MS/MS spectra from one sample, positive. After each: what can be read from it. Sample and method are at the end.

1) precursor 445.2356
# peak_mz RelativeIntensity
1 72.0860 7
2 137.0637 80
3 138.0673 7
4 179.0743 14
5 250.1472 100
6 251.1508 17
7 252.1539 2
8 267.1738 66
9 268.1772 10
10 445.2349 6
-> [M+H]+ of C24H32N2O6; best candidate, uncertain: JBIR-94, COc1cc(CCC(=O)NCCCCNC(=O)CCc2ccc(O)c(OC)c2)ccc1O. Likely class: Phenols. Confidence 0.69. tR 4.0 min.
Chance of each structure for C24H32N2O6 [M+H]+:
- 0.69 JBIR-94, COc1cc(CCC(=O)NCCCCNC(=O)CCc2ccc(O)c(OC)c2)ccc1O
- 0.31 not listed

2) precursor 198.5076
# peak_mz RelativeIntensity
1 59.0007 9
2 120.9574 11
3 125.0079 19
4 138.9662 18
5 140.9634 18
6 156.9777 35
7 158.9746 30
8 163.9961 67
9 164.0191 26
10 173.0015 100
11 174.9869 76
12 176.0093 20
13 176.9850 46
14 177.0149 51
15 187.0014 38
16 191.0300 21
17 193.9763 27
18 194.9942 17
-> Reads as inorganic or metal-containing ion. This scan alone may not settle the call. Confidence 0.76. tR 4.0 min.

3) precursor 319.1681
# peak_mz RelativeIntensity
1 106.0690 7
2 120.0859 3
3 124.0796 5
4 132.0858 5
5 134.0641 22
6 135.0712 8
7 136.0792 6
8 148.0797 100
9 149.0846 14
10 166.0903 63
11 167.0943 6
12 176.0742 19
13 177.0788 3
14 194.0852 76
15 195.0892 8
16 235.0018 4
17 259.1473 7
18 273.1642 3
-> Ion formula C17H23N2O4+; adduct and structure open. This scan alone may not settle the call. Some main peaks are unassigned, so the spectrum may be mixed. tR 4.0 min.

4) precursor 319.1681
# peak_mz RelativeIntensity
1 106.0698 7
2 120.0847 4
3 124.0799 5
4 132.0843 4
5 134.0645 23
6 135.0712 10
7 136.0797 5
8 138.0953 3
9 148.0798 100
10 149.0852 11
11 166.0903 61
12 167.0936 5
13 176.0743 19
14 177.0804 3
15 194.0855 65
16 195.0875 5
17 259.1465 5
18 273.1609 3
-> Ion formula C17H23N2O4+; adduct and structure open. This scan alone may not settle the call. Some main peaks are unassigned, so the spectrum may be mixed. tR 4.1 min.

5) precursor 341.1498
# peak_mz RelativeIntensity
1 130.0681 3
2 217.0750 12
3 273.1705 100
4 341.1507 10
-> Ion formula C17H22N2NaO4+; adduct and structure open. Another ion of the same compound would help confirm this. Some main peaks are unassigned, so the spectrum may be mixed. tR 4.1 min.

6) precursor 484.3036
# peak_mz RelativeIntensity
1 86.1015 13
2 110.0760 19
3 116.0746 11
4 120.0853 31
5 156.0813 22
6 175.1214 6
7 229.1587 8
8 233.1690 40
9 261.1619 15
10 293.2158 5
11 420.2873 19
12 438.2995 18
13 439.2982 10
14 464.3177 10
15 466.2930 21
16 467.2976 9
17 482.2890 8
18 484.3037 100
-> Mass differences fit H2O to 466.2930, CH2O2 to 438.2995, CH2O2 + H2O to 420.2873. tR 4.1 min.

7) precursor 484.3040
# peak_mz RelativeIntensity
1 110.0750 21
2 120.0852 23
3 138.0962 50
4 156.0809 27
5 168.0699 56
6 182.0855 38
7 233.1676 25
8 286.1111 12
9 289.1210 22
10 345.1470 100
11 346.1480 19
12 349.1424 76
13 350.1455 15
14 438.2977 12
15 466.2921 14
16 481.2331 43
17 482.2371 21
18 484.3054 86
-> Mass differences fit H2O to 466.2921, CH2O2 to 438.2977. tR 4.1 min.

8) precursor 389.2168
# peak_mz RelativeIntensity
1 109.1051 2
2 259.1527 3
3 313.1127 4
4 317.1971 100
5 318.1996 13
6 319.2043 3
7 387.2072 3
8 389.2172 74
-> Ion C17H34NaO8+, likely [M+Na]+ of C17H34O8; structure open. This scan alone may not settle the call. Confidence 0.76. tR 4.2 min.
Chance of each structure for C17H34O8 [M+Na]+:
- 0.23 CCCCOCCOCCOCCOCCOCCOCCC(=O)O
- 0.77 not listed

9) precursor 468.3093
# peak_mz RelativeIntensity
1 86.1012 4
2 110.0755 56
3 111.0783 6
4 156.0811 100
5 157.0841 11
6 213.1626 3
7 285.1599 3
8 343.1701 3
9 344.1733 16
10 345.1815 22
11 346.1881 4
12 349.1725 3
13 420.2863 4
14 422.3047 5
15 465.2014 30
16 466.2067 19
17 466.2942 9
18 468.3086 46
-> Best ion formula, uncertain: C24H42N3O6+. This scan alone may not settle the call. tR 4.2 min.

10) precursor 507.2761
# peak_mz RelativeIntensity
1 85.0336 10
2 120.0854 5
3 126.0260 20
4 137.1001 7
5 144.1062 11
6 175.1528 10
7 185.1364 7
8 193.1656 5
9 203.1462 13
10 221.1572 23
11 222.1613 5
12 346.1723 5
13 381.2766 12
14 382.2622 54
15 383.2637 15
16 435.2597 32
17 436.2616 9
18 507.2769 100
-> Best ion formula, uncertain: C23H43N2O8S+. Confidence 0.51. tR 4.2 min.
Fragment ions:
- m/z 120.0854 C5H14NS+
- m/z 185.1364 C11H21S+
- m/z 221.1572 C11H25O2S+
- m/z 346.1723 C16H28NO5S+
- m/z 381.2766 C21H37N2O4+
- m/z 507.2769 C23H43N2O8S+ precursor

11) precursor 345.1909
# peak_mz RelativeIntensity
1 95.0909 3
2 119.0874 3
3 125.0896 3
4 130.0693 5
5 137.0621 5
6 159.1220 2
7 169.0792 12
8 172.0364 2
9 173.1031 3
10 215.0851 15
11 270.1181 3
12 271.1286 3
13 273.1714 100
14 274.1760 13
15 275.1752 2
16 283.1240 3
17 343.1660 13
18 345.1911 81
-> Ion C15H30NaO7+, likely [M+Na]+ of C15H30O7; structure open. This scan alone may not settle the call. Confidence 0.83. tR 4.2 min.
Fragment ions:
- m/z 137.0621 C8H9O2+
- m/z 345.1911 C15H30NaO7+ precursor
Chance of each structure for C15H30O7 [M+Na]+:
- 0.39 CCCCOCCOCCOCCOCCOCCC(=O)O
- 0.07 CC(O)COC(C)COC(C)COC(C)COCCC(=O)O
- 0.54 not listed

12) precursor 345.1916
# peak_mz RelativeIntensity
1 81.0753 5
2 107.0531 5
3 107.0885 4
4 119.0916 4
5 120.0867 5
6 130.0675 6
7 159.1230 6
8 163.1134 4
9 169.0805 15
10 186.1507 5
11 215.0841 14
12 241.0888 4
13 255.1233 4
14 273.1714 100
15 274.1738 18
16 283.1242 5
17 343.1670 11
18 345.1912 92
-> Ion C15H30NaO7+, likely [M+Na]+ of C15H30O7; structure open. This scan alone may not settle the call. Confidence 0.75. tR 4.2 min.
Fragment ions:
- m/z 163.1134 C11H15O+
- m/z 345.1912 C15H30NaO7+ precursor
Chance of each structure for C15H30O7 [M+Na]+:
- 0.35 CCCCOCCOCCOCCOCCOCCC(=O)O
- 0.06 CC(O)COC(C)COC(C)COC(C)COCCC(=O)O
- 0.59 not listed

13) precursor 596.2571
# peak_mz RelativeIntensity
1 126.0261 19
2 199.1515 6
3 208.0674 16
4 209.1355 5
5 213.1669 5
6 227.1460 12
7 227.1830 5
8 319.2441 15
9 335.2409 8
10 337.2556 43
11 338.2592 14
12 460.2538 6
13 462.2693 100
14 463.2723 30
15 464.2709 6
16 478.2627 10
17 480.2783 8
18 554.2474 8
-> [M+H]+ of C26H45NO10S2; a weak lead is 3-Sulfocholyltaurine, CC(CCC(=O)NCCS(=O)(=O)O)C1CCC2C3C(O)CC4CC(OS(=O)(=O)O)CCC4(C)C3CC(O)C12C or something close to it. Confidence 0.52. tR 4.3 min.
Fragment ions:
- m/z 199.1515 C12H23S+
- m/z 227.1830 C14H27S+
- m/z 319.2441 C24H31+
- m/z 554.2474 C24H44NO9S2+ (C2H2O lost)
Chance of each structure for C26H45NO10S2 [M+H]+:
- 0.40 3-Sulfocholyltaurine, CC(CCC(=O)NCCS(=O)(=O)O)C1CCC2C3C(O)CC4CC(OS(=O)(=O)O)CCC4(C)C3CC(O)C12C
- 0.13 CC(CCC(=O)NCCS(=O)(=O)O)C1CCC2C3C(OS(=O)(=O)O)CC4CC(O)CCC4(C)C3CC(O)C12C
- 0.06 CC(CCC(=O)NCCS(=O)(=O)O)C1CCC2C3C(OS(=O)(=O)O)C(O)C4CC(O)CCC4(C)C3CCC12C
- 0.41 not listed

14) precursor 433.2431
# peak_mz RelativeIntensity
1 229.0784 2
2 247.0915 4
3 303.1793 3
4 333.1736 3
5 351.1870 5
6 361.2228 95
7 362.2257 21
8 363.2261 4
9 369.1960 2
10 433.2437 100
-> Ion C19H38NaO9+, likely [M+Na]+ of C19H38O9; structure open. Confidence 0.71. tR 4.3 min.
Chance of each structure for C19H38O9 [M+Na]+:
- 0.23 CCCCOCCOCCOCCOCCOCCOCCOCCC(=O)O
- 0.77 not listed

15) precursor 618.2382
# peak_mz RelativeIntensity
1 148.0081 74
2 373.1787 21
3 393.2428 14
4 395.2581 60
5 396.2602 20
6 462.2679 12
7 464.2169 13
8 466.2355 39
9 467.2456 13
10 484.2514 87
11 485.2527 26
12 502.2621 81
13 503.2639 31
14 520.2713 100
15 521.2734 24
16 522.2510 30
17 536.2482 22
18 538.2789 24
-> Best ion formula, uncertain: C26H45NNaO10S2+. Confidence 0.69. tR 4.3 min.
Fragment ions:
- m/z 148.0081 C4H6NO3S+
- m/z 466.2355 C21H40NO6S2+
- m/z 520.2713 C26H43NNaO6S+ (H2O4S lost)
- m/z 522.2510 C25H41NNaO7S+ (CH4O3S lost)
Chance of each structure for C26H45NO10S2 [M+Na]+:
- 0.20 3-Sulfocholyltaurine, CC(CCC(=O)NCCS(=O)(=O)O)C1CCC2C3C(O)CC4CC(OS(=O)(=O)O)CCC4(C)C3CC(O)C12C
- 0.80 not listed

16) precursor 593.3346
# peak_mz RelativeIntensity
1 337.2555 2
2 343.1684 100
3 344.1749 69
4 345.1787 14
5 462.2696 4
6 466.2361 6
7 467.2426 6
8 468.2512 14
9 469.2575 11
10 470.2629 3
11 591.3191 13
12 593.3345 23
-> Ion C33H45N4O6+, likely [M+H]+ of C33H44N4O6; structure open. Confidence 0.88. tR 4.4 min.
Fragment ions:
- m/z 467.2426 C28H35O6+
- m/z 468.2512 C26H34N3O5+
- m/z 469.2575 C28H37O6+
- m/z 593.3345 C33H45N4O6+ precursor
Chance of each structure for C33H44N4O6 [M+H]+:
- 0.12 CCC1=C(C)C(=O)NC1CC1=NC(=Cc2[nH]c(CC3NC(=O)C(CC)C3C)c(C)c2CCC(=O)O)C(CCC(=O)O)=C1C (in silico)
- 0.04 CCC=C(C)C(Cc1[nH]c(C=C2N=C(CC3NC(=O)C(C)=C3CC)C(C)=C2CCC(=O)O)c(CCC(=O)O)c1C)NC=O
- 0.84 not listed

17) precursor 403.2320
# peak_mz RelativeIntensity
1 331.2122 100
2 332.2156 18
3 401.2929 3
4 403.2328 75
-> Ion C18H36NaO8+, likely [M+Na]+ of C18H36O8; structure open. Confidence 0.85. tR 4.4 min.
Chance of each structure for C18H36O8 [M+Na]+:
- 0.30 CC(O)COC(C)COC(C)COC(C)COC(C)COCCC(=O)O
- 0.12 CCC(C)COCCOCCOCCOCCOCCOCCC(=O)O
- 0.03 CC(O)COC(C)COC(C)COC(C)COC(C)COC(C)C(=O)O (in silico)
- 0.55 not listed

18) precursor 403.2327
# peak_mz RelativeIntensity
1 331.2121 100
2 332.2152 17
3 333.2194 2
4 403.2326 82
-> Ion C18H36NaO8+, likely [M+Na]+ of C18H36O8; structure open. Confidence 0.85. tR 4.4 min.
Chance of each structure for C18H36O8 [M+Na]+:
- 0.30 CC(O)COC(C)COC(C)COC(C)COC(C)COCCC(=O)O
- 0.12 CCC(C)COCCOCCOCCOCCOCCOCCC(=O)O
- 0.03 CC(O)COC(C)COC(C)COC(C)COC(C)COC(C)C(=O)O (in silico)
- 0.55 not listed

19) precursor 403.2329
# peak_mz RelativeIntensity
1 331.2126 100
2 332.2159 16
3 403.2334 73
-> Ion C18H36NaO8+, likely [M+Na]+ of C18H36O8; structure open. Confidence 0.85. tR 4.5 min.
Chance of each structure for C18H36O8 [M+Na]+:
- 0.30 CC(O)COC(C)COC(C)COC(C)COC(C)COCCC(=O)O
- 0.12 CCC(C)COCCOCCOCCOCCOCCOCCC(=O)O
- 0.03 CC(O)COC(C)COC(C)COC(C)COC(C)COC(C)C(=O)O (in silico)
- 0.55 not listed

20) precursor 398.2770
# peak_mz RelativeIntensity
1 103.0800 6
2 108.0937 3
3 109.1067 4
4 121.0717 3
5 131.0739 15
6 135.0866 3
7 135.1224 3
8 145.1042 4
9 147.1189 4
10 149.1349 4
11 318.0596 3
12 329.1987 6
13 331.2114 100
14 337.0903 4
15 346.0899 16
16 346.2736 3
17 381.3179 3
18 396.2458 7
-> Ion C18H40NO8+, likely [M+NH4]+ of C18H36O8; structure open. Another ion of the same compound would help confirm this. Confidence 0.78. tR 4.5 min.
Fragment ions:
- m/z 331.2114 C17H31O6+ (CH9NO2 lost)

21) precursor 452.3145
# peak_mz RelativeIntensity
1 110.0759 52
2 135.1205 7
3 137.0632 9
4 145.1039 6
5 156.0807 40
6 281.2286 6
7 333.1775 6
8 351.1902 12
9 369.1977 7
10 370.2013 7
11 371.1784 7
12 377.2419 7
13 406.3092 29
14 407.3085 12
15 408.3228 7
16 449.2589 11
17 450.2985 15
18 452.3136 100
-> Best ion formula, uncertain: C24H42N3O5+. tR 4.6 min.

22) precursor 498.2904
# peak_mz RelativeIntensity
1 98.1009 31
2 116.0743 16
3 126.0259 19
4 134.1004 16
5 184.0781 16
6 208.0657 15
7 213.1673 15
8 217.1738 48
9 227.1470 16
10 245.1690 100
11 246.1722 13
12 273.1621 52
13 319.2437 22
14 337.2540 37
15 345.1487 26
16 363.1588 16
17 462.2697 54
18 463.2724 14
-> Best ion formula, uncertain: C26H44NO6S+. tR 4.6 min.

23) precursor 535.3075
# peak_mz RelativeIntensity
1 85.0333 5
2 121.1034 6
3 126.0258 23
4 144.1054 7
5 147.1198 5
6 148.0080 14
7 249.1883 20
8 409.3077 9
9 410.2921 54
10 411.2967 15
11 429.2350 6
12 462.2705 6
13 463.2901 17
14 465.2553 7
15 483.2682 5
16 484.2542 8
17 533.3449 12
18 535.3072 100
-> Best ion formula, uncertain: C25H47N2O8S+. Confidence 0.64. tR 4.6 min.
Fragment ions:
- m/z 121.1034 C9H13+
- m/z 147.1198 C8H19S+
- m/z 148.0080 C4H6NO3S+
- m/z 409.3077 C23H41N2O4+
- m/z 429.2350 C22H37O6S+
- m/z 463.2901 C22H43N2O6S+ (C3H4O2 lost)
- m/z 465.2553 C22H41O8S+ (C3H6N2 lost)
- m/z 535.3072 C25H47N2O8S+ precursor
Chance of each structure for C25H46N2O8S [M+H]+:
- 0.22 C[N+](C)(C)CC(CC(=O)[O-])OC(=O)CCCCCCCC=CCCCCCC(=O)NCCS(=O)(=O)O (in silico)
- 0.78 not listed

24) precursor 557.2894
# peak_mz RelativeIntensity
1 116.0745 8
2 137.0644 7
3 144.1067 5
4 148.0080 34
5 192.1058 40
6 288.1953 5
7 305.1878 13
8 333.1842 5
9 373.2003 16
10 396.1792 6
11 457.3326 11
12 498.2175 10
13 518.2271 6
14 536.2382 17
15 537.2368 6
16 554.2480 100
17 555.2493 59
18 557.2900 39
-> Best ion formula, uncertain: C25H46N2NaO8S+. Another ion of the same compound would help confirm this. tR 4.7 min.

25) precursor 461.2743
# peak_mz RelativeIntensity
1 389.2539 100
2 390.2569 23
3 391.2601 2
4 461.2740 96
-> Ion C21H42NaO9+, likely [M+Na]+ of C21H42O9; structure open. Confidence 0.78. tR 4.8 min.
Chance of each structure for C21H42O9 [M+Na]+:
- 0.24 CC(O)COC(C)COC(C)COC(C)COC(C)COC(C)COCCC(=O)O
- 0.11 CC(O)COC(C)COC(C)COC(C)COC(C)COC(C)COC(C)C(=O)O (in silico)
- 0.65 not listed

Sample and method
Mass spectrometer: impact
Method: LC-MS C18 positive ESI, maXis Impact
Run type: pooled QC
